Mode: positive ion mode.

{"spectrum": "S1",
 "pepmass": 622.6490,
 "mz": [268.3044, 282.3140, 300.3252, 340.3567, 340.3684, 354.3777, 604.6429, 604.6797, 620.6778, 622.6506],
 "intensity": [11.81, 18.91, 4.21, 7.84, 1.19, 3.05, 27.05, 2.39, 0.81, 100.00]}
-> Likely formula C41H83NO2 ([M+H]+, ion C41H84NO2+). Likely class: Fatty Acyls. This scan alone may not settle the call. RT = 543 s.
Chance of each structure for C41H83NO2 [M+H]+: CCCCCCCCCCCCCCCCCCCCCCC(=O)NC(C)C(O)CCCCCCCCCCCCCCC (in silico): 17% | not listed: 83%
Peak assignments: 622.6506 = C41H84NO2+ precursor | 604.6429 = C41H82NO+ loss of H2O | 340.3567 = C22H46NO+ | 300.3252 = C19H42NO+

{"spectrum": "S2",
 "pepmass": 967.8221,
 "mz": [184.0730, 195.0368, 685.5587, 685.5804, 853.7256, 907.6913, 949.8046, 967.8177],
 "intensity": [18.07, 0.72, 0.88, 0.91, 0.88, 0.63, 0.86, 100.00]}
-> Tentatively CCCCCCCCC=CCCCCCC(=O)OC(C=CCCCCCCCCCCCC)C(COP(=O)([O-])OCC[N+](C)(C)C)NC(=O)CCCCCCCCCCCCCCCCCC or a related isomer (C57H111N2O7P, [M+H]+). RT = 545 s.
Peak assignments: 967.8177 = C57H112N2O7P+ precursor | 184.0730 = C5H15NO4P+

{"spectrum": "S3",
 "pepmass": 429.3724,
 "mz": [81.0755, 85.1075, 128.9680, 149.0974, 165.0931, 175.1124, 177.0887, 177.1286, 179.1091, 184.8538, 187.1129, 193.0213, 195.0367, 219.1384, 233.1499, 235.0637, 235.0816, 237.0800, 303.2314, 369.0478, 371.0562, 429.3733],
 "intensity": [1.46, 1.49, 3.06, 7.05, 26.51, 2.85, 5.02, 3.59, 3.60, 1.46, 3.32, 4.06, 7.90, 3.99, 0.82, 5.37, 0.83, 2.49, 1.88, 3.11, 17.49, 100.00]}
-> Ion formula C29H49O2+; adduct and structure open. This scan alone may not settle the call. RT = 546 s

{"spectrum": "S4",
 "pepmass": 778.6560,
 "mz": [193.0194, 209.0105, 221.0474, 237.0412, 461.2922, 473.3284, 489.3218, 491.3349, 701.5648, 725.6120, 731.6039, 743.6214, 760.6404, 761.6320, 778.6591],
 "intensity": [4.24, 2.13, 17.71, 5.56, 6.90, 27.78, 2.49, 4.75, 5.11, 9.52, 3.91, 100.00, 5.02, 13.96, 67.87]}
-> Precursor loses NH3 to 761.6320, H2O + NH3 to 743.6214. RT = 549 s

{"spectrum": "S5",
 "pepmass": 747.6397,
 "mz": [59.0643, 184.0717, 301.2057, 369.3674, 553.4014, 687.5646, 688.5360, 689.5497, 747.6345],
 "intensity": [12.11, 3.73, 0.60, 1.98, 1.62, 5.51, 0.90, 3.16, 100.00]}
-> Ion formula probably C42H88N2O6P+. This scan alone may not settle the call. RT = 554 s

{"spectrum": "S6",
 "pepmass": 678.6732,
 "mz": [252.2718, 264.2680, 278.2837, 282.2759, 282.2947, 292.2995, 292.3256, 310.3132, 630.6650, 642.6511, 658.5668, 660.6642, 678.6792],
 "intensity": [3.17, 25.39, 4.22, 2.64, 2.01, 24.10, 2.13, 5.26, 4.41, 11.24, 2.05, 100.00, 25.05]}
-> A weak lead: Cer 44:1;O2, C44H87NO3, [M+H]+. RT = 556 s.
Peak assignments: 678.6792 = C44H88NO3+ precursor | 660.6642 = C44H86NO2+ loss of H2O | 292.2995 = C20H38N+ | 278.2837 = C19H36N+ | 264.2680 = C18H34N+

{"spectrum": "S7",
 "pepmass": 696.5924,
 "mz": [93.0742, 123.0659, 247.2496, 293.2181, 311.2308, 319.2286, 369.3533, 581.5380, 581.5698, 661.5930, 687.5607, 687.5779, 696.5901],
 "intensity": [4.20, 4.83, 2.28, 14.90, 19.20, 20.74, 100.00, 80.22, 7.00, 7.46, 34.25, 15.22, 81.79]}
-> Ion formula C45H78NO4+; adduct and structure open. Likely class: Steroids and steroid derivatives. This scan alone may not settle the call. RT = 556 s.
Peak assignments: 696.5901 = C45H78NO4+ precursor | 369.3533 = C27H45+ | 319.2286 = C20H31O3+ | 123.0659 = C4H11O4+

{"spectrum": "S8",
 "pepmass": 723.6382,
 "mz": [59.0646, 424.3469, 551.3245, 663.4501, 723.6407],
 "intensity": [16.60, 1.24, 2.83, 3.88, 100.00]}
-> Ion formula probably C47H83N2O3+. This ion alone may not settle the call. RT = 557 s

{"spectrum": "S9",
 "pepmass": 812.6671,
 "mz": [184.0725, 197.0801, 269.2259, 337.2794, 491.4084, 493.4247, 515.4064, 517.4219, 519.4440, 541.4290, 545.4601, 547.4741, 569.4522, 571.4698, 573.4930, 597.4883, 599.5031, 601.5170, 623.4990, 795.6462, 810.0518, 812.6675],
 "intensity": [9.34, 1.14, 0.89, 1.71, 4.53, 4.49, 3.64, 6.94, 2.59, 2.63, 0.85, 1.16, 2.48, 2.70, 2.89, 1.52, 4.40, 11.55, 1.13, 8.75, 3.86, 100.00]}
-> Ion formula probably C46H91N3O6P+. This scan alone may not settle the call. RT = 557 s

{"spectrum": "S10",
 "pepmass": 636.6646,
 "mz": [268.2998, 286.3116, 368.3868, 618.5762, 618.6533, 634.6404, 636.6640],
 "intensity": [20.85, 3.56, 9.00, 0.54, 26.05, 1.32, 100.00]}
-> Tentatively N-[(2S,3R)-3-hydroxyoctadecan-2-yl]tetracosanamide, CCCCCCCCCCCCCCCCCCCCCCCC(=O)NC(C)C(O)CCCCCCCCCCCCCCC or a related isomer (C42H85NO2, [M+H]+). RT = 558 s.
Chance of each structure for C42H85NO2 [M+H]+: N-[(2S,3R)-3-hydroxyoctadecan-2-yl]tetracosanamide, CCCCCCCCCCCCCCCCCCCCCCCC(=O)NC(C)C(O)CCCCCCCCCCCCCCC: 53% | N-(1-hydroxyoctadecan-2-yl)tetracosanamide, CCCCCCCCCCCCCCCCCCCCCCCC(=O)NC(CO)CCCCCCCCCCCCCCCC: 5% | not listed: 42%
Peak assignments: 636.6640 = C42H86NO2+ precursor | 618.6533 = C42H84NO+ loss of H2O | 286.3116 = C18H40NO+ | 268.2998 = C18H38N+

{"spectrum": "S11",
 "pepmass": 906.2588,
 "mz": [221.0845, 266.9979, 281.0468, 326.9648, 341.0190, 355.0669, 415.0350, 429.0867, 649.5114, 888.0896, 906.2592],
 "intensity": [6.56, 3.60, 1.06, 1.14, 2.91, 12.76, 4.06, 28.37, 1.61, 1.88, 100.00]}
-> Likely siloxane background ion. RT = 562 s

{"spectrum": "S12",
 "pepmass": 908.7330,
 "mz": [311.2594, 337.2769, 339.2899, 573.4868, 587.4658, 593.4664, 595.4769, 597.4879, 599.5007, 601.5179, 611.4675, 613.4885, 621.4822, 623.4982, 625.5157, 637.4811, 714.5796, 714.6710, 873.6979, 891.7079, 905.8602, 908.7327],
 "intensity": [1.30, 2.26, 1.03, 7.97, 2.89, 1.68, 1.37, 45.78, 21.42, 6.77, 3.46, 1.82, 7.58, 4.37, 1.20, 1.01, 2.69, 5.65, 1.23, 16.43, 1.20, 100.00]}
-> Likely formula C57H94O7 ([M+NH4]+, ion C57H98NO7+). Likely class: Glycerolipids. RT = 564 s.
Peak assignments: 908.7327 = C57H98NO7+ precursor | 891.7079 = C57H95O7+ loss of NH3 | 611.4675 = C39H63O5+ | 601.5179 = C39H69O4+ | 599.5007 = C39H67O4+ | 597.4879 = C39H65O4+ | 587.4658 = C37H63O5+ | 573.4868 = C37H65O4+

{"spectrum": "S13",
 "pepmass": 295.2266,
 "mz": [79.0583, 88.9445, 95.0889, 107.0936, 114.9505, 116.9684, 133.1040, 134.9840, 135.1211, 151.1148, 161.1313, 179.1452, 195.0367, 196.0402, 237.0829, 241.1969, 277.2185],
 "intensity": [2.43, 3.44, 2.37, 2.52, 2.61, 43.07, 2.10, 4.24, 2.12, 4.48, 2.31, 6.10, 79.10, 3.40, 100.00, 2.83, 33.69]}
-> Ion formula probably C18H31O3+. This ion alone may not settle the call. Much of the strong signal is not assigned to this ion. RT = 566 s

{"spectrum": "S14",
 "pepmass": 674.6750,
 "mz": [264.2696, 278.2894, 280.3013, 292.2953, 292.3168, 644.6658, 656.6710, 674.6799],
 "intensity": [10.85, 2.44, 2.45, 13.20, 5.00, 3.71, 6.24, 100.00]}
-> Ion formula C45H88NO2+; adduct and structure open. RT = 566 s

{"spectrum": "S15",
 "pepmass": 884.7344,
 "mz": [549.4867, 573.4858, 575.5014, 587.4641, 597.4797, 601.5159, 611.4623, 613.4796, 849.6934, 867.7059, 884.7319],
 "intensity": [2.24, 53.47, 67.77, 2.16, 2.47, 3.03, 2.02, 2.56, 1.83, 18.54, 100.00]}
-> Ion formula probably C55H98NO7+. RT = 572 s.
Peak assignments: 884.7319 = C55H98NO7+ precursor | 867.7059 = C55H95O7+ loss of NH3 | 575.5014 = C37H67O4+ | 573.4858 = C37H65O4+

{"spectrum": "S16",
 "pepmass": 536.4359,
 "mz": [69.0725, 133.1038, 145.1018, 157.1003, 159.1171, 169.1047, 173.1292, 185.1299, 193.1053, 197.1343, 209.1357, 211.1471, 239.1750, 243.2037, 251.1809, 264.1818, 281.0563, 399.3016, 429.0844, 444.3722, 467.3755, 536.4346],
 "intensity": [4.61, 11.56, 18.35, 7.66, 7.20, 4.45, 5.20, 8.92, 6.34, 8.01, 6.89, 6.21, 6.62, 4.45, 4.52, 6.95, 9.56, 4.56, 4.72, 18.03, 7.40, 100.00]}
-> By mass alone: 159.1171 C12H15+, 145.1018 C11H13+. RT = 576 s

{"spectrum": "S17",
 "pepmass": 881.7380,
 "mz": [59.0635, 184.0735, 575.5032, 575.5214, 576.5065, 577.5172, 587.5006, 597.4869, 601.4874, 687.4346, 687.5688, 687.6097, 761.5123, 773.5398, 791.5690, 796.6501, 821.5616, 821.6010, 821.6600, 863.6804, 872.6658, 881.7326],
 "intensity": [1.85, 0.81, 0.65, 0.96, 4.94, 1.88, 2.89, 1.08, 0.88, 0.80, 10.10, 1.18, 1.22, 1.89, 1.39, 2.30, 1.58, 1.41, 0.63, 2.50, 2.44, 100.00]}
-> Ion formula probably C55H97N2O6+. This ion alone may not settle the call. RT = 577 s.
Peak assignments: 881.7326 = C55H97N2O6+ precursor | 687.6097 = C48H79O2+ | 687.5688 = C42H75N2O5+ | 575.5214 = C41H67O+ | 575.5032 = C37H67O4+

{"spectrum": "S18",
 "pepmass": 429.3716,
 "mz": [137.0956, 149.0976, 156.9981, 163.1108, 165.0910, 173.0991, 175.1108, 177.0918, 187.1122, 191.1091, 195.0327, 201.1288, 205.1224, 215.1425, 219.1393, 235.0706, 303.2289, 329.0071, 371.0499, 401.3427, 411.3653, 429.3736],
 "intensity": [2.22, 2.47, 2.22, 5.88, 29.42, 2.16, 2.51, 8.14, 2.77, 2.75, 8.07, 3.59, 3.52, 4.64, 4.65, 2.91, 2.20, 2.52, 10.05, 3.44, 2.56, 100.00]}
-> Likely formula C29H48O2 ([M+H]+, ion C29H49O2+). Likely class: Prenol lipids. RT = 586 s.
Chance of each structure for C29H48O2 [M+H]+: Cc1c(C)c2c(c(C)c1O)CCC(C)(C=CCC(C)CCCC(C)CCCC(C)C)O2: 25% | C=C(C)C(CCC(C)CCCC(C)C)CCC1(C)CCc2c(C)c(O)c(C)c(C)c2O1: 3% | not listed: 72%
Peak assignments: 429.3736 = C29H49O2+ precursor | 401.3427 = C27H45O2+ loss of C2H4 | 219.1393 = C14H19O2+ | 215.1425 = C15H19O+ | 205.1224 = C13H17O2+ | 187.1122 = C13H15O+ | 177.0918 = C11H13O2+ | 165.0910 = C10H13O2+ | 137.0956 = C9H13O+

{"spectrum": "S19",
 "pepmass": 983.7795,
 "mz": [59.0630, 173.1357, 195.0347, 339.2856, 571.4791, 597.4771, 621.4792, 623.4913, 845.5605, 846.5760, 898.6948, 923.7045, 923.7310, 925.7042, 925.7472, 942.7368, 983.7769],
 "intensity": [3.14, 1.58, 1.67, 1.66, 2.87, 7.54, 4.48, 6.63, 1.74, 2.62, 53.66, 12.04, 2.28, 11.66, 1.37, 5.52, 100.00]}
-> Ion formula probably C63H103N2O6+. This ion alone may not settle the call. RT = 588 s.
Peak assignments: 983.7769 = C63H103N2O6+ precursor | 925.7042 = C59H93N2O6+ loss of C4H10 | 923.7045 = C60H93NO6+• | 898.6948 = C58H92NO6+ loss of C5H11N | 621.4792 = C43H61N2O+ | 597.4771 = C41H61N2O+

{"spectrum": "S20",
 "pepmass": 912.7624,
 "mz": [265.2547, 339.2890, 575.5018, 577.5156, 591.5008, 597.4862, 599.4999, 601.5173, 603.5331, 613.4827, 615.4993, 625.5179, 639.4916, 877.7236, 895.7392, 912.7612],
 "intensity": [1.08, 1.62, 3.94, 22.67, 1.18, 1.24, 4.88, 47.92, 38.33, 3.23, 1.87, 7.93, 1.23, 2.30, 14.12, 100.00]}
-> Ion formula probably C57H102NO7+. RT = 590 s.
Peak assignments: 912.7612 = C57H102NO7+ precursor | 895.7392 = C57H99O7+ loss of NH3 | 625.5179 = C41H69O4+ | 613.4827 = C39H65O5+ | 603.5331 = C39H71O4+ | 601.5173 = C39H69O4+ | 575.5018 = C37H67O4+

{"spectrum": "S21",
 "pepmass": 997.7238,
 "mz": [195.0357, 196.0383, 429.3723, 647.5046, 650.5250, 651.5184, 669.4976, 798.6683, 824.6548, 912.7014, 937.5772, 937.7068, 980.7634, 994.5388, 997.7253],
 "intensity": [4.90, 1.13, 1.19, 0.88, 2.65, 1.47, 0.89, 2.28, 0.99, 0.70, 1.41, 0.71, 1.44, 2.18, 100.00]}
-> Ion formula probably C65H98NaO6+. This ion alone may not settle the call. RT = 590 s

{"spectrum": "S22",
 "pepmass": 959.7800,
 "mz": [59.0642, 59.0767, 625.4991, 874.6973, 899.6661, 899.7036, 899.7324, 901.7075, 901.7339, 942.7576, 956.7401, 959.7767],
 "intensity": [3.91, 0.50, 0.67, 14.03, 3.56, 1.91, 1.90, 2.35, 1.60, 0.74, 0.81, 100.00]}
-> Ion formula probably C61H103N2O6+. This ion alone may not settle the call. RT = 592 s

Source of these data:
Study organism: Homo sapiens/Rattus norvegicus
Study design: Plasma from obese breast cancer survivors in a clinical weight loss study (low carbohydrate or low fat diet) was profiled by LC-MS, alongside rat plasma and mammary fat pad tissue from a parallel weight loss model.
Method: QTOF positive mode
Data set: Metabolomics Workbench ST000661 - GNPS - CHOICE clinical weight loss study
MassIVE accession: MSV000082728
